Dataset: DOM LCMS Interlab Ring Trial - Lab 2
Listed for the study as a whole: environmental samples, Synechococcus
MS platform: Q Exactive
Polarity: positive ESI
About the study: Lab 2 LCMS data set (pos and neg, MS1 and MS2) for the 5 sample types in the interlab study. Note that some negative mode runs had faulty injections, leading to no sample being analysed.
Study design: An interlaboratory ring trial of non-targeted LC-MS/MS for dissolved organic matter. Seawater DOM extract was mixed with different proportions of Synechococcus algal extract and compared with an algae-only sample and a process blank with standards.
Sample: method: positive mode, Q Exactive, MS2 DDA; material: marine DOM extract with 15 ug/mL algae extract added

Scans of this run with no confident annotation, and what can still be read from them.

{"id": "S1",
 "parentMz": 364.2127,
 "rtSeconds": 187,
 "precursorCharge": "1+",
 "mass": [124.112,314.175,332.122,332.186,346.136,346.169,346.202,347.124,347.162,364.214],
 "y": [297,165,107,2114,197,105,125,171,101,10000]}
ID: Likely formula C20H29NO5 ([M+H]+, ion C20H30NO5+).
Assigned peaks: 124.112 C8H14N+; 314.175 C19H24NO3+ loss of CH6O2; 332.186 C19H26NO4+ loss of CH4O; 346.202 C20H28NO4+ loss of H2O; 364.214 precursor

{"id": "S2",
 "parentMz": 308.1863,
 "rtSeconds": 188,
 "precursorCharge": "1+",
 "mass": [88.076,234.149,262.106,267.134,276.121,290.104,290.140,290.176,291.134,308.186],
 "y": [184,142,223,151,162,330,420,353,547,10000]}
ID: Best ion formula, uncertain: C17H26NO4+.

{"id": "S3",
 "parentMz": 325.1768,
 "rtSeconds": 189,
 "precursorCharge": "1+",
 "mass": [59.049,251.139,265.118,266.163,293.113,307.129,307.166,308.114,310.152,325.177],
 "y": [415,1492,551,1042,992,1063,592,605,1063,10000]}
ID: Best ion formula, uncertain: C16H25N2O5+.
Assigned peaks: 59.049 C3H7O+; 251.139 C13H19N2O3+ loss of C3H6O2; 265.118 C13H17N2O4+ loss of C3H8O; 266.163 C14H22N2O3+•; 307.166 C16H23N2O4+ loss of H2O; 310.152 C15H22N2O5+•; 325.177 precursor

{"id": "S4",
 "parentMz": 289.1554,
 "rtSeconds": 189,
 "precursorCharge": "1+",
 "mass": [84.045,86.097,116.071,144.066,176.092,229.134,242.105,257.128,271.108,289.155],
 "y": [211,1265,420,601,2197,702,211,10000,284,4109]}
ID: Tentatively COC(=O)c1ccc(C)cc1C1=NC(C)(C(C)C)C(=O)N1 (C16H20N2O3, [M+H]+).
Assigned peaks: 86.097 C5H12N+; 116.071 C5H10NO2+ loss of C11H11NO; 144.066 C6H10NO3+ loss of C10H11N; 229.134 C14H17N2O+ loss of C2H4O2; 257.128 C15H17N2O2+ loss of CH4O; 289.155 precursor
Candidates for C16H20N2O3 [M+H]+, with the chance of each: COC(=O)c1ccc(C)cc1C1=NC(C)(C(C)C)C(=O)N1 (0.60); Imazamethabenz methyl (meta), COC(=O)c1cc(C)ccc1C1=NC(C)(C(C)C)C(=O)N1 (0.16); Rollipyrrole, C=CC1=C(C)C(=O)NC1(C=C1NC(=O)C(CC)=C1C)OC (0.06); CCC1=C(C)C(=O)NC1=Cc1[nH]c(C)c(C(=O)OC)c1C (0.04); none of these (0.14)

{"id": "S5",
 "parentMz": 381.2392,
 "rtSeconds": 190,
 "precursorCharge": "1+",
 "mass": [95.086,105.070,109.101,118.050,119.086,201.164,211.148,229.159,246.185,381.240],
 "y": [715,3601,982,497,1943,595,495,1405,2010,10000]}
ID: Best ion formula, uncertain: C20H33N2O5+. Another ion of the same compound would help confirm this.
Assigned peaks: 95.086 C7H11+; 105.070 C8H9+; 109.101 C8H13+; 118.050 C4H8NO3+; 119.086 C9H11+; 201.164 C15H21+ loss of C5H12N2O5; 229.159 C16H21O+ loss of C4H12N2O4; 246.185 C16H24NO+ loss of C4H9NO4; 381.240 precursor

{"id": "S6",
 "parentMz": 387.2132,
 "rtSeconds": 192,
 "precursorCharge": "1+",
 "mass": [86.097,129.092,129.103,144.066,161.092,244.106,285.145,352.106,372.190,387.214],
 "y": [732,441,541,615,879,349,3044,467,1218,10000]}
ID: Low-mass fragments fit 161.092 C6H13N2O3+, 144.066 C6H10NO3+, 129.103 C6H13N2O+, 129.092 C7H13O2+, 86.097 C5H12N+. Possible markers: 86.097 (leucine or isoleucine immonium). Formula candidates: C18H31N2O7+, score 0.27. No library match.

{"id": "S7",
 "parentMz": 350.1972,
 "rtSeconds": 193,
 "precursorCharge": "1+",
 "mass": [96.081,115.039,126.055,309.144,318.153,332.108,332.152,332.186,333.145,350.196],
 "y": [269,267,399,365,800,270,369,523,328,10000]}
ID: Mass differences fit H2O to 332.186. Low-mass fragments fit 126.055 C6H8NO2+, 115.039 C5H7O3+, 96.081 C6H10N+. Formula: undetermined. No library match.

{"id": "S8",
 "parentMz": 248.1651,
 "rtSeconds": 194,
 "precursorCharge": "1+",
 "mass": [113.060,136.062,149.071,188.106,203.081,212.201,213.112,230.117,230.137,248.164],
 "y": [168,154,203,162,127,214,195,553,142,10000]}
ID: Best ion formula, uncertain: C15H22NO2+.

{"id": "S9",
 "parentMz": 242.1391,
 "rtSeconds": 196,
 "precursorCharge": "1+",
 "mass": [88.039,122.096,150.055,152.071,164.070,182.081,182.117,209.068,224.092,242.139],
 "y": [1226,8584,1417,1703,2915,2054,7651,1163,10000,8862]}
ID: Composition C12H20NO4+; not identified further. Class: Carboxylic acids and derivatives.
Assigned peaks: 88.039 C3H6NO2+ loss of C9H14O2; 122.096 C8H12N+ loss of C4H8O4; 152.071 C8H10NO2+ loss of C4H10O2; 164.070 C9H10NO2+ loss of C3H10O2; 182.081 C9H12NO3+ loss of C3H8O; 182.117 C10H16NO2+ loss of C2H4O2; 242.139 precursor

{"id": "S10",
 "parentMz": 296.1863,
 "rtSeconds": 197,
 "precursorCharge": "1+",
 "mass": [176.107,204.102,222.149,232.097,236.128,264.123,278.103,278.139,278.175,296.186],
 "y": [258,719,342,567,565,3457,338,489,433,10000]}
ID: Best ion formula, uncertain: C16H26NO4+. This scan alone may not settle the call.

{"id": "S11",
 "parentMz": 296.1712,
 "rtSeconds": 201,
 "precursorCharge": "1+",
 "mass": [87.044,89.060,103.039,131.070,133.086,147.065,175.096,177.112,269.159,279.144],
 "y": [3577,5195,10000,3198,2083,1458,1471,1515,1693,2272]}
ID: Tentatively 1,4,7,10,13,16-hexaoxacyclooctadecan-2-one, O=C1COCCOCCOCCOCCOCCO1 (C12H22O7, [M+NH4]+).
Assigned peaks: 87.044 C4H7O2+; 89.060 C4H9O2+; 103.039 C4H7O3+ loss of C8H19NO4; 131.070 C6H11O3+ loss of C6H15NO4; 133.086 C6H13O3+ loss of C6H13NO4; 147.065 C6H11O4+ loss of C6H15NO3; 175.096 C8H15O4+ loss of C4H11NO3; 177.112 C8H17O4+ loss of C4H9NO3; 269.159 C11H25O7+ loss of HCN; 279.144 C12H23O7+ loss of NH3
Candidates for C12H22O7 [M+NH4]+, with the chance of each: 1,4,7,10,13,16-hexaoxacyclooctadecan-2-one, O=C1COCCOCCOCCOCCOCCO1 (0.66); none of these (0.34)

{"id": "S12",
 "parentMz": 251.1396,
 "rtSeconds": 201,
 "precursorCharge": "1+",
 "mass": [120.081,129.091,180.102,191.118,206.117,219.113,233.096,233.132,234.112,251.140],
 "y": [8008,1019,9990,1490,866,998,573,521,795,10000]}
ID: [M+H]+ of C13H18N2O3; a weak lead is COC(=O)C(Cc1ccccc1)NC(=O)C(C)N or something close to it. Class: Carboxylic acids and derivatives.
Assigned peaks: 120.081 C8H10N+ loss of C5H9NO3; 129.091 C7H13O2+ loss of C6H6N2O; 180.102 C10H14NO2+ loss of C3H5NO; 191.118 C11H15N2O+ loss of C2H4O2; 206.117 C12H16NO2+ loss of CH3NO; 219.113 C12H15N2O2+ loss of CH4O; 234.112 C13H16NO3+ loss of NH3; 251.140 precursor
Candidates for C13H18N2O3 [M+H]+, with the chance of each: COC(=O)C(Cc1ccccc1)NC(=O)C(C)N (0.62); none of these (0.38)

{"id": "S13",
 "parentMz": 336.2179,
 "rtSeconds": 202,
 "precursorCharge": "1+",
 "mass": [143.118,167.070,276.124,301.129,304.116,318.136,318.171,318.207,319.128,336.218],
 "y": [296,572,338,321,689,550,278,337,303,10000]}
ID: Best ion formula, uncertain: C19H30NO4+. Another ion of the same compound would help confirm this.

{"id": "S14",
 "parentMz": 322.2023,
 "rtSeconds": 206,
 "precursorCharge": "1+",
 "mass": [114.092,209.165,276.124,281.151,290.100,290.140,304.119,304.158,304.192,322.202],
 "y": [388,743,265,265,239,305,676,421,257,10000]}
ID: Best ion formula, uncertain: C18H28NO4+. This scan alone may not settle the call.

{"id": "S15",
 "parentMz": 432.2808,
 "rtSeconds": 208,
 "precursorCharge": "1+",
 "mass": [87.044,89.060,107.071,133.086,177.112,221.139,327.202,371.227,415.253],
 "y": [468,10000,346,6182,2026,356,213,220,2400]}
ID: Likely Nonaethylene glycol, OCCOCCOCCOCCOCCOCCOCCOCCOCCO (C18H38O10, [M+NH4]+).
Assigned peaks: 87.044 C4H7O2+; 89.060 C4H9O2+; 133.086 C6H13O3+; 177.112 C8H17O4+; 415.253 C18H39O10+ loss of NH3
Candidates for C18H38O10 [M+NH4]+, with the chance of each: Nonaethylene glycol, OCCOCCOCCOCCOCCOCCOCCOCCOCCO (0.88); none of these (0.12)

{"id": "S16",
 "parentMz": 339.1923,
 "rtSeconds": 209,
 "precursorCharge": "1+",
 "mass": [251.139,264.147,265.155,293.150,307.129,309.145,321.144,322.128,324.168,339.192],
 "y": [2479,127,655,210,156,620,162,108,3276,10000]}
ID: Best ion formula, uncertain: C17H27N2O5+.
Assigned peaks: 251.139 C13H19N2O3+ loss of C4H8O2; 265.155 C14H21N2O3+ loss of C3H6O2; 293.150 C15H21N2O4+ loss of C2H6O; 309.145 C15H21N2O5+ loss of C2H6; 324.168 C16H24N2O5+•; 339.192 precursor

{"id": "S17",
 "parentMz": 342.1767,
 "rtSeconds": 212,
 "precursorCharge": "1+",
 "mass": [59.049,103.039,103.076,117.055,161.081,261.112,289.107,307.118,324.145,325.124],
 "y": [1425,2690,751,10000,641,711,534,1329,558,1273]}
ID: [M+NH4]+ of C13H24O9; a weak lead is COC(=O)COCCOCCOCCOCCOCC(=O)O or something close to it. Class: Carboxylic acids and derivatives.
Assigned peaks: 59.049 C3H7O+; 103.039 C4H7O3+; 103.076 C5H11O2+; 117.055 C5H9O3+; 161.081 C7H13O4+ loss of C6H15NO5
Candidates for C13H24O9 [M+NH4]+, with the chance of each: COC(=O)COCCOCCOCCOCCOCC(=O)O (0.24); none of these (0.76)

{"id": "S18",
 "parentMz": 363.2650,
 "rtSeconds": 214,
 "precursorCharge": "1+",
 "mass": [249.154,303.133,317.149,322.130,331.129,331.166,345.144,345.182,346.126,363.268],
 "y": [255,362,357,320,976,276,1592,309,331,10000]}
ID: Formula: undetermined. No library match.

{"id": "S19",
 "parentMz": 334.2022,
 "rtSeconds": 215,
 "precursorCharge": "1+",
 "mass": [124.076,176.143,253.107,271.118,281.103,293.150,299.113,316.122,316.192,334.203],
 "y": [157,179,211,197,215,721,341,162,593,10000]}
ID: Composition C19H28NO4+; not identified further. This scan alone may not settle the call.

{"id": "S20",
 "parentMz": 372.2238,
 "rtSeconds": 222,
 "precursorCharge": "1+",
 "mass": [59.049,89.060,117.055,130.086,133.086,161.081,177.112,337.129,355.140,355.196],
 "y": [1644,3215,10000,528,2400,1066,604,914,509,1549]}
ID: Likely COC(=O)COCCOCCOCCOCCOCCOCCO (C15H30O9, [M+NH4]+). Class: Carboxylic acids and derivatives.
Assigned peaks: 59.049 C3H7O+; 89.060 C4H9O2+; 117.055 C5H9O3+; 133.086 C6H13O3+; 161.081 C7H13O4+; 177.112 C8H17O4+ loss of C7H17NO5; 355.196 C15H31O9+ loss of NH3
Candidates for C15H30O9 [M+NH4]+, with the chance of each: COC(=O)COCCOCCOCCOCCOCCOCCO (0.71); O=C(O)CCOCCOCCOCCOCCOCCOCCO (0.05); none of these (0.24)

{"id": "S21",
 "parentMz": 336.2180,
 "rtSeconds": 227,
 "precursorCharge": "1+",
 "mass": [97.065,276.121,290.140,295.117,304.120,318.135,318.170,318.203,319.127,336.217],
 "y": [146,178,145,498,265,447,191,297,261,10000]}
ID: Best ion formula, uncertain: C19H30NO4+.

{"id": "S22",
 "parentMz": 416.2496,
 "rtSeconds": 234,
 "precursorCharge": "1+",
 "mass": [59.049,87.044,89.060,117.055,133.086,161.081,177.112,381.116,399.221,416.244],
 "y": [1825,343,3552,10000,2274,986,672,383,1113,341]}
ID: [M+NH4]+ of C17H34O10; a weak lead is COC(=O)COCCOCCOCCOCCOCCOCCOCCO or something close to it. Class: Carboxylic acids and derivatives.
Assigned peaks: 59.049 C3H7O+; 89.060 C4H9O2+; 117.055 C5H9O3+; 133.086 C6H13O3+; 161.081 C7H13O4+; 177.112 C8H17O4+; 399.221 C17H35O10+ loss of NH3
Candidates for C17H34O10 [M+NH4]+, with the chance of each: COC(=O)COCCOCCOCCOCCOCCOCCOCCO (0.38); none of these (0.62)

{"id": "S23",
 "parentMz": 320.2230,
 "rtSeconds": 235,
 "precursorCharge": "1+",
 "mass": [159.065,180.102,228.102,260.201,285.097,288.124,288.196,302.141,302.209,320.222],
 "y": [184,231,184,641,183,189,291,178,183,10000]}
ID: Best ion formula, uncertain: C19H30NO3+.
Assigned peaks: 180.102 C10H14NO2+ loss of C9H16O; 260.201 C17H26NO+ loss of C2H4O2; 288.196 C18H26NO2+ loss of CH4O; 320.222 precursor

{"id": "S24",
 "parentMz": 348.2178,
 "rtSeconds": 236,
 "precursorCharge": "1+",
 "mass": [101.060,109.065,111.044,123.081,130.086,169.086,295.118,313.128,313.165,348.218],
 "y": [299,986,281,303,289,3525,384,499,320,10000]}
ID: Best ion formula, uncertain: C20H30NO4+.
Assigned peaks: 101.060 C5H9O2+; 109.065 C7H9O+; 111.044 C6H7O2+; 130.086 C6H12NO2+; 169.086 C9H13O3+ loss of C11H17NO; 348.218 precursor

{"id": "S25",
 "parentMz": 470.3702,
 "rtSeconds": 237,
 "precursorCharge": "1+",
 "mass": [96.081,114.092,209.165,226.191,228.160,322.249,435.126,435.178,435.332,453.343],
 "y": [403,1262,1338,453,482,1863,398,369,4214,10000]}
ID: Tentatively O=C1CCCCCNC(=O)CCCCCNC(=O)CCCCCNC(=O)CCCCCN1 (C24H44N4O4, [M+NH4]+).
Assigned peaks: 96.081 C6H10N+; 114.092 C6H12NO+; 209.165 C12H21N2O+; 226.191 C12H24N3O+; 228.160 C12H22NO3+; 322.249 C18H32N3O2+ loss of C6H16N2O2; 435.332 C24H43N4O3+ loss of H2O + NH3; 453.343 C24H45N4O4+ loss of NH3
Candidates for C24H44N4O4 [M+NH4]+, with the chance of each: O=C1CCCCCNC(=O)CCCCCNC(=O)CCCCCNC(=O)CCCCCN1 (0.61); none of these (0.39)

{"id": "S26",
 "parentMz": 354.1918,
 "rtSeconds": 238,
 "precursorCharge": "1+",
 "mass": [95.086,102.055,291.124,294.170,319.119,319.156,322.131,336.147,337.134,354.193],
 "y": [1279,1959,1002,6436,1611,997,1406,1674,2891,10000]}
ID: Mass differences fit C2H4O2 to 294.170. Low-mass fragments fit 102.055 C4H8NO2+, 95.086 C7H11+. Formula: undetermined. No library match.

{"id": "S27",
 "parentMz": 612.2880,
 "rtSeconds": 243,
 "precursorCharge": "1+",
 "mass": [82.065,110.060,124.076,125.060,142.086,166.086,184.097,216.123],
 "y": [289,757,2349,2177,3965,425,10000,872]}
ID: Formula candidates: C26H46NO15+, score 0.83. Under C26H46NO15+: peaks explained: 216.123 C10H18NO4+, 184.097 C9H14NO3+, 166.086 C9H12NO2+, 125.060 C7H9O2+. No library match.

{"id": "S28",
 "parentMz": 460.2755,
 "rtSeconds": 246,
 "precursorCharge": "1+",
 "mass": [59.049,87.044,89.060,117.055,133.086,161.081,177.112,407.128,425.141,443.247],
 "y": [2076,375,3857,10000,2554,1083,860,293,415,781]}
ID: Likely COC(=O)COCCOCCOCCOCCOCCOCCOCCOCCO (C19H38O11, [M+NH4]+). Class: Carboxylic acids and derivatives.
Assigned peaks: 59.049 C3H7O+; 89.060 C4H9O2+; 117.055 C5H9O3+; 133.086 C6H13O3+; 161.081 C7H13O4+; 177.112 C8H17O4+
Candidates for C19H38O11 [M+NH4]+, with the chance of each: COC(=O)COCCOCCOCCOCCOCCOCCOCCOCCO (0.72); O=C(O)CCOCCOCCOCCOCCOCCOCCOCCOCCO (0.05); none of these (0.23)

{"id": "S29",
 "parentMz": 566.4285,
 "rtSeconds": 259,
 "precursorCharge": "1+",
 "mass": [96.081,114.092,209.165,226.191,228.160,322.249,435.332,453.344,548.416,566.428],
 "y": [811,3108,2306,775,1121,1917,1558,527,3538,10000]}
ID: Tentatively O=C1CCCCCNC(=O)CCCCCNC(=O)CCCCCNC(=O)CCCCCNC(=O)CCCCCN1 (C30H55N5O5, [M+H]+).
Assigned peaks: 96.081 C6H10N+; 114.092 C6H12NO+; 209.165 C12H21N2O+; 226.191 C12H24N3O+; 228.160 C12H22NO3+; 322.249 C18H32N3O2+; 435.332 C24H43N4O3+ loss of C6H13NO2; 453.344 C24H45N4O4+ loss of C6H11NO; 548.416 C30H54N5O4+ loss of H2O; 566.428 precursor
Candidates for C30H55N5O5 [M+H]+, with the chance of each: O=C1CCCCCNC(=O)CCCCCNC(=O)CCCCCNC(=O)CCCCCNC(=O)CCCCCN1 (0.58); none of these (0.42)

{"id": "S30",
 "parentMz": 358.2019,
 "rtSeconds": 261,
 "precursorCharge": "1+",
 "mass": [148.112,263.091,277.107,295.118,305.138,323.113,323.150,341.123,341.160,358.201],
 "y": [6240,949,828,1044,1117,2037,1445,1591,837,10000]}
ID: Best ion formula, uncertain: C21H28NO4+. The call may need more than this one scan.
